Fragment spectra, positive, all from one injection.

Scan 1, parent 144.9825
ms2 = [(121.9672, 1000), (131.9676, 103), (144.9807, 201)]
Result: Tentative composition C5H2N2NaS+. A better scan would help confirm this. Some main peaks are unassigned, so the spectrum may be mixed. RT 7.2 min.

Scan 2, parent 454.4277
ms2 = [(85.1017, 32), (87.0480, 42), (138.1280, 84, "C9H16N+"), (139.1299, 72), (166.1219, 58, "C10H16NO+"), (184.1333, 696, "C10H18NO2+"), (185.1399, 73), (227.2031, 40), (247.1541, 40), (268.3017, 67), (270.3180, 165), (271.3280, 44), (313.2708, 37), (335.1847, 29), (341.7832, 28), (408.4221, 32), (413.2628, 66), (425.4627, 28), (436.4167, 1000, "C28H54NO2+ (loss of H2O)"), (437.4159, 170), (438.4380, 29), (454.4294, 189, "C28H56NO3+ (precursor)")]
Result: Tentative composition C28H56NO3+. A better scan would help confirm this. (p = 0.88). RT 7.3 min.

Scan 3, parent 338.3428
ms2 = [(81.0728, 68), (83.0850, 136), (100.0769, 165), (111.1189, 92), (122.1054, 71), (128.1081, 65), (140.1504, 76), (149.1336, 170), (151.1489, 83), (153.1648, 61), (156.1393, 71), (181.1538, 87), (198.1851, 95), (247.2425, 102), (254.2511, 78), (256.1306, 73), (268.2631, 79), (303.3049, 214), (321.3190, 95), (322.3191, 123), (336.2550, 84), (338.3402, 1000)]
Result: Tentative composition C22H44NO+. A better scan would help confirm this. RT 6.8 min.

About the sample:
MS platform: maXis
Run type: blank
Data set: AMG 500 09202016
Repository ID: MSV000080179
